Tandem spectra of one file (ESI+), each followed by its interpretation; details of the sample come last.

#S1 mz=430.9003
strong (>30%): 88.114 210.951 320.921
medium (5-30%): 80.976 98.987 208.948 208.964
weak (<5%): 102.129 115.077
Reads as inorganic or metal-containing ion. Confidence 0.65. Eluted at 52 s.

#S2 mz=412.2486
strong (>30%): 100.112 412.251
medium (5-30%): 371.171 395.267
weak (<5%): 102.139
Best ion formula, uncertain: C25H34NO4+. A better scan would help confirm this. Confidence 0.50. Eluted at 65 s.
Fragment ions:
  100.112: C6H14N+
  412.251: precursor

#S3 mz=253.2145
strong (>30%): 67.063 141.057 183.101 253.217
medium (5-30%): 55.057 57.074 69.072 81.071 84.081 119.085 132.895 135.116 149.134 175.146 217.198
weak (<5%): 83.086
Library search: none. No formula scored well. By mass alone: 135.116 C10H15+, 83.086 C6H11+. Eluted at 42 s.

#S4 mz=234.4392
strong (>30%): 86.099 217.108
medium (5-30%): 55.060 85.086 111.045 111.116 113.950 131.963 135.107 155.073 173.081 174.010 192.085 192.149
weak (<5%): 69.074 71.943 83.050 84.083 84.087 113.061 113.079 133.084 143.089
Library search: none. No formula scored well. Eluted at 41 s.

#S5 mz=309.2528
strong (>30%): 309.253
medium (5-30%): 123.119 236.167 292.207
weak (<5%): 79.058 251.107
Best ion formula, uncertain: C18H33N2O2+. A better scan would help confirm this. Eluted at 28 s.

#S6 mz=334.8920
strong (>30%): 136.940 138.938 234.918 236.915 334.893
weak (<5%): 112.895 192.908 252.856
Reads as inorganic or metal-containing ion. Confidence 0.80. Eluted at 23 s.

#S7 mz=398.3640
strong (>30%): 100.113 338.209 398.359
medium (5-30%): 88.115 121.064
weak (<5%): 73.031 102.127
Best ion formula, uncertain: C24H48NO3+. A better scan would help confirm this. Confidence 0.84. Eluted at 60 s.
Fragment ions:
  100.113: C6H14N+
  121.064: C8H9O+
  398.359: precursor

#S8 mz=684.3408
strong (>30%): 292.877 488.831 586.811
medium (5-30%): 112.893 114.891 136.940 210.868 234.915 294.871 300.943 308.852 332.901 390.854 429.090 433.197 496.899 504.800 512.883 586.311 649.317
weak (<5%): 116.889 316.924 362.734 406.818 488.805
The ion is C30H54NO16+. A better scan would help confirm this. Some main peaks are unassigned, so the spectrum may be mixed. Eluted at 22 s.

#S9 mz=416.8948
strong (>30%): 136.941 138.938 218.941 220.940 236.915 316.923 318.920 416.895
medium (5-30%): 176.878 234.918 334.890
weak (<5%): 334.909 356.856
Reads as inorganic or metal-containing ion. Confidence 0.80. Eluted at 23 s.

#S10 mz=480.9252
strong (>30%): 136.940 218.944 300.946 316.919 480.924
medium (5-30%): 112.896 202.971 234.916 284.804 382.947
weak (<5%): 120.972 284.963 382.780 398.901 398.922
Reads as inorganic or metal-containing ion. Confidence 0.80. Eluted at 24 s.

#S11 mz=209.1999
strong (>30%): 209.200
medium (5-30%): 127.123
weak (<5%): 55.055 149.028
C13H25N2+; most likely C13H24N2 as [M+H]+. No structure assigned. Confidence 0.88. Eluted at 25 s.
Structure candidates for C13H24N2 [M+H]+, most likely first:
  0.11 N,N'-dicyclohexylmethanimidamide, C(=NC1CCCCC1)NC1CCCCC1
  0.89 something else
Fragment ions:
  127.123: C7H15N2+ (C6H10 lost)
  209.200: precursor

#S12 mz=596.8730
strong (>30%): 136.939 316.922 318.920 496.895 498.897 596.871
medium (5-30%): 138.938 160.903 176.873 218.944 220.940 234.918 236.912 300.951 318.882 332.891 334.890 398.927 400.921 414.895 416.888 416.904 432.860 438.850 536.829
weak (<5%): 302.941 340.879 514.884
Reads as inorganic or metal-containing ion. Confidence 0.80. Eluted at 24 s.

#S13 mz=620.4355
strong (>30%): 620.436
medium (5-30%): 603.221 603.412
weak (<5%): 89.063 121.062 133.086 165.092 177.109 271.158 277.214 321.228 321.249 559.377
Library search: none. No formula scored well. Precursor loses NH3 to 603.412. By mass alone: 133.086 C6H13O3+. Eluted at 61 s.

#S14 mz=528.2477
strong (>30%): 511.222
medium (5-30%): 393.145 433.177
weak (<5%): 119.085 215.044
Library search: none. Ranked ion formulas (unconfirmed): C31H34N3O5+ (86% of fragment height); C26H39N3NaO5S+ (95% of fragment height). Under C31H34N3O5+: assigned ions: 511.222 C31H31N2O5+, 433.177 C25H25N2O5+, 393.145 C22H21N2O5+, 119.085 C9H11+. Precursor loses NH3 to 511.222. Eluted at 55 s.

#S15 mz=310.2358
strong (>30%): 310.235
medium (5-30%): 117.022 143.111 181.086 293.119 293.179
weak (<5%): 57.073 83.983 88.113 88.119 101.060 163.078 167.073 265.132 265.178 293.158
Best ion formula, uncertain: C16H33NNaO3+. This ion alone may not settle the call. Eluted at 54 s.

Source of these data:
Source: Homo sapiens
Material: subcutaneous adipose tissue
Treatment: one hour after acute exercise
Method: QTOF positive mode
Data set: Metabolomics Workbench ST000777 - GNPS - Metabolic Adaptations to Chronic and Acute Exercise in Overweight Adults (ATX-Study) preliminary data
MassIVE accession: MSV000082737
